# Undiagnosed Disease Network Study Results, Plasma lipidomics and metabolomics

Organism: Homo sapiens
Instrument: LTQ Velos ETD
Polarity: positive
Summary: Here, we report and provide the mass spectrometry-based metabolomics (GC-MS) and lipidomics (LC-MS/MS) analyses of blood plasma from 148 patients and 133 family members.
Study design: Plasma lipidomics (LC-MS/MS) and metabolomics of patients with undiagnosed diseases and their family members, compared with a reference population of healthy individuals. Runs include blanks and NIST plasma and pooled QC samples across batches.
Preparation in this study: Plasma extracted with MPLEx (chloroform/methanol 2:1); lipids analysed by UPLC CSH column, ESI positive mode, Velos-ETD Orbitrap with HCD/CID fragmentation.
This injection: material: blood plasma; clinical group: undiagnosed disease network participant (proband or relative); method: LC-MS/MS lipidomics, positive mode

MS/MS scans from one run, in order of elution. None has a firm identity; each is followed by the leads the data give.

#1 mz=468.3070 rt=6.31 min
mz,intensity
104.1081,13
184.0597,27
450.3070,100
Tentative composition C22H47NO7P+. Some main peaks are unassigned, so the spectrum may be mixed.

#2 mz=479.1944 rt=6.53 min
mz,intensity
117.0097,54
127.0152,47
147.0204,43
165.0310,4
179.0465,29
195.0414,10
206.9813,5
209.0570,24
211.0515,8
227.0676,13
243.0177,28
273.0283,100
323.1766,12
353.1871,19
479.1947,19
C21H37O8P2+; most likely C21H36O8P2 as [M+H]+. No structure assigned. (p = 0.81).
Ranked candidates for C21H36O8P2 [M+H]+: COP(=O)(OC)OCC1(CO)COP(Oc2ccc(C(C)(C)C)cc2C(C)(C)C)OC1 (in silico), p=13%; none of these, p=87%
Assigned peaks: 127.0152 C2H8O4P+; 147.0204 C5H8O3P+; 165.0310 C5H10O4P+; 179.0465 C6H12O4P+; 195.0414 C6H12O5P+; 206.9813 C2H9O7P2+; 209.0570 C7H14O5P+; 211.0515 C10H12O3P+; 243.0177 C6H13O6P2+; 273.0283 C7H15O7P2+; 323.1766 C18H28O3P+; 353.1871 C19H30O4P+; 479.1947 precursor

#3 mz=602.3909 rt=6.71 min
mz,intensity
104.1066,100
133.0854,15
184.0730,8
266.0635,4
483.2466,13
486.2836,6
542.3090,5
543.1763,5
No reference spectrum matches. Formula: undetermined. Fragments with one fitting formula: 133.0854 C6H13O3+, 104.1066 C5H14NO+. Possible markers: 133.0854 (polyethylene glycol unit), 104.1066 (choline).

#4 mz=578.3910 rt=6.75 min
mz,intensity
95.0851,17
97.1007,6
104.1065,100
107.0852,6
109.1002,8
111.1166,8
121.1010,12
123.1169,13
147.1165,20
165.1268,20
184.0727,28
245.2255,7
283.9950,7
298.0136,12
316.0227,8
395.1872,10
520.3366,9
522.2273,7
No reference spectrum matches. Formula: undetermined. Fragments with one fitting formula: 165.1268 C11H17O+, 147.1165 C11H15+, 123.1169 C9H15+, 121.1010 C9H13+, 111.1166 C8H15+, 107.0852 C8H11+, 104.1065 C5H14NO+, 97.1007 C7H13+, 95.0851 C7H11+. Possible markers: 104.1065 (choline).

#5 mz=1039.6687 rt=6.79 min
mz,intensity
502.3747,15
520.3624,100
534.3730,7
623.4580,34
Tentative composition C52H101N2O14P2+. This scan alone may not settle the call. Some main peaks are unassigned, so the spectrum may be mixed.

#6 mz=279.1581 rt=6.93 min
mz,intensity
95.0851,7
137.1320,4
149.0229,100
[M+H]+ of C16H22O4; a weak lead is Dibutyl phthalate, CCCCOC(=O)c1ccccc1C(=O)OCCCC or something close to it. (p = 0.51).
Ranked candidates for C16H22O4 [M+H]+: Dibutyl phthalate, CCCCOC(=O)c1ccccc1C(=O)OCCCC, p=51%; Diisobutyl phthalate, CC(C)COC(=O)c1ccccc1C(=O)OCC(C)C, p=7%; MEHP, CCCCC(CC)COC(=O)c1ccccc1C(=O)O, p=5%; none of these, p=37%
Assigned peaks: 95.0851 C7H11+; 137.1320 C10H17+; 149.0229 C8H5O3+

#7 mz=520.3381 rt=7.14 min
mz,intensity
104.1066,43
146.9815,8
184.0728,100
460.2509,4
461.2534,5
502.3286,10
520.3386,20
C26H51NO7P+; most likely C26H50NO7P as [M+H]+. No structure assigned. (p = 0.96).
Assigned peaks: 104.1066 C5H14NO+; 184.0728 C5H15NO4P+; 502.3286 C26H49NO6P+; 520.3386 precursor

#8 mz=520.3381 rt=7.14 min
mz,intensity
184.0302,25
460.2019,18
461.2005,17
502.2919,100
Tentative composition C26H51NO7P+. Some main peaks are unassigned, so the spectrum may be mixed.

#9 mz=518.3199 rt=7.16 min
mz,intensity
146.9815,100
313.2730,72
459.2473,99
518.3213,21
Tentatively the lipid LPC 16:0 (C24H50NO7P, [M+Na]+). (p = 0.64).
Assigned peaks: 146.9815 C2H5NaO4P+; 313.2730 C19H37O3+; 459.2473 C21H41NaO7P+; 518.3213 precursor

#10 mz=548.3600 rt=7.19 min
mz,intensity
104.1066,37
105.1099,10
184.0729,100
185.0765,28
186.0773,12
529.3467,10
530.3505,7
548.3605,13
Tentatively the lipid LPC 20:3 (C28H52NO7P, [M+H]+). The selected precursor is its M+2 isotope peak. (p = 0.61)

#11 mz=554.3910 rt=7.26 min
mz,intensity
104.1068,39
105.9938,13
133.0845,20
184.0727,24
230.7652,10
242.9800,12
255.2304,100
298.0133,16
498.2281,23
Tentative composition C26H57N3O7P+. This scan alone may not settle the call. (p = 0.69).
Assigned peaks: 104.1068 C5H14NO+; 184.0727 C5H15NO4P+; 255.2304 C16H31O2+

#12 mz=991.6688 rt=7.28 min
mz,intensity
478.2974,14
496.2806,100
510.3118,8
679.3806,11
Tentative composition C48H101N2O14P2+. This scan alone may not settle the call. (p = 0.70).
Assigned peaks: 496.2806 C26H43NO6P+; 510.3118 C31H45NO3P+

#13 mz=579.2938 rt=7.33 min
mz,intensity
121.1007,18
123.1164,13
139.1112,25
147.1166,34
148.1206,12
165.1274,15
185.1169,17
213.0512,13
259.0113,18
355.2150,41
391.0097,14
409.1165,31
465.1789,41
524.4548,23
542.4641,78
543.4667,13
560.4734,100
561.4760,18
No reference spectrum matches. Formula: undetermined. Fragments with one fitting formula: 165.1274 C11H17O+, 147.1166 C11H15+, 139.1112 C9H15O+, 123.1164 C9H15+, 121.1007 C9H13+.

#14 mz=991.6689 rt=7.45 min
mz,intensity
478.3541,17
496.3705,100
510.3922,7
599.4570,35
Ion formula C48H101N2O14P2+; adduct and structure open. This scan alone may not settle the call. (p = 0.96).
Assigned peaks: 478.3541 C31H46N2O2+•; 599.4570 C31H69O6P2+

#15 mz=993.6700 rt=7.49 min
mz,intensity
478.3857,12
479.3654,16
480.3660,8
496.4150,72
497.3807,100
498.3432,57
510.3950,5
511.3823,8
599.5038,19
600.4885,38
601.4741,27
Tentative composition C48H101N2O14P2+. The selected precursor is its M+2 isotope peak. (p = 0.57)

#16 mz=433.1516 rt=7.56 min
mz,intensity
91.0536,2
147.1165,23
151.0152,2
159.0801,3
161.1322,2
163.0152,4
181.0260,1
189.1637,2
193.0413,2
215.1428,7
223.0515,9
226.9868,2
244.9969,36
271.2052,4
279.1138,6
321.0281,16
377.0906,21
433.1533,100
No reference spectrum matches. Tentative formulas, best first: C19H31O7P2+ 0.13. Mass differences fit C4H8 to 377.0906. Fragments with one fitting formula: 161.1322 C12H17+, 147.1165 C11H15+.

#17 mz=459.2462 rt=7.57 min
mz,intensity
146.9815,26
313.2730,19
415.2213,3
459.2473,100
[M+Na]+ of C21H41O7P; a weak lead is C=COP(=O)(O)OCC(O)COC(=O)CCCCCCCCCCCCCCC or something close to it. (p = 0.51).
Ranked candidates for C21H41O7P [M+Na]+: C=COP(=O)(O)OCC(O)COC(=O)CCCCCCCCCCCCCCC, p=25%; CCCCCCCCCCCCCCCC(=O)OCC(O)COP1(=O)OCCO1 (in silico), p=10%; none of these, p=65%
Assigned peaks: 146.9815 C2H5NaO4P+; 313.2730 C19H37O3+; 415.2213 C19H37NaO6P+; 459.2473 precursor

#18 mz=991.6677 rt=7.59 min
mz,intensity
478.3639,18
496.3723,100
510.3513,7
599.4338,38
Ion formula C48H101N2O14P2+; adduct and structure open. This scan alone may not settle the call. (p = 0.97).
Assigned peaks: 478.3639 C25H53NO5P+; 599.4338 C30H63O11+

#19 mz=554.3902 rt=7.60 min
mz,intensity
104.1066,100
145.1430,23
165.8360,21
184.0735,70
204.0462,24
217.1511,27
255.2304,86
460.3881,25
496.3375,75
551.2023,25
Tentative composition C26H57N3O7P+. This scan alone may not settle the call. (p = 0.71).
Assigned peaks: 104.1066 C5H14NO+; 184.0735 C5H15NO4P+; 255.2304 C16H31O2+; 496.3375 C24H51NO7P+

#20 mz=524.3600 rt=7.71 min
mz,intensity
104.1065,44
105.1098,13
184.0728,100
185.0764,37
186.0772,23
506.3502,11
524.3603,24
Tentative composition C26H53NO7P+. The selected precursor is its M+2 isotope peak. (p = 0.85)

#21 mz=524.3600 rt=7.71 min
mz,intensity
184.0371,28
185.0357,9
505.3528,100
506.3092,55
Tentative composition C26H53NO7P+. Likely class: Glycerophospholipids. The selected precursor is its M+2 isotope peak. (p = 0.89)

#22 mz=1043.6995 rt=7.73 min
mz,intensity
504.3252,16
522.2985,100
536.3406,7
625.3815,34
Ion formula C52H105N2O14P2+; adduct and structure open. This scan alone may not settle the call. Some main peaks are unassigned, so the spectrum may be mixed.

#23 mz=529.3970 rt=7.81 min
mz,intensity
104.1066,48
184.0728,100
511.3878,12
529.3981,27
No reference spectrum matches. Tentative formulas, best first: C32H53N2O4+ 0.81. The first would be C32H52N2O4 as [M+H]+. Assuming C32H53N2O4+: peaks explained: 511.3878 C32H51N2O3+, 104.1066 C5H14NO+. Mass differences fit H2O to 511.3878.

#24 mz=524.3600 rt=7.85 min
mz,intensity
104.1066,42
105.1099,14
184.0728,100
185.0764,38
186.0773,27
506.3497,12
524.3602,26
Ion formula C26H53NO7P+; adduct and structure open. The selected precursor is its M+2 isotope peak. (p = 0.98)

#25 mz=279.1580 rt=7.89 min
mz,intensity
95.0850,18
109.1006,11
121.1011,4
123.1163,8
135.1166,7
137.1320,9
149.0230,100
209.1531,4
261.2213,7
C16H23O4+; most likely C16H22O4 as [M+H]+. No structure assigned. (p = 0.94).
Ranked candidates for C16H22O4 [M+H]+: Dibutyl phthalate, CCCCOC(=O)c1ccccc1C(=O)OCCCC, p=30%; Diisobutyl phthalate, CC(C)COC(=O)c1ccccc1C(=O)OCC(C)C, p=7%; MEHP, CCCCC(CC)COC(=O)c1ccccc1C(=O)O, p=5%; none of these, p=58%
Assigned peaks: 95.0850 C7H11+; 109.1006 C8H13+; 121.1011 C9H13+; 123.1163 C9H15+; 135.1166 C10H15+; 137.1320 C10H17+; 149.0230 C8H5O3+; 209.1531 C13H21O2+
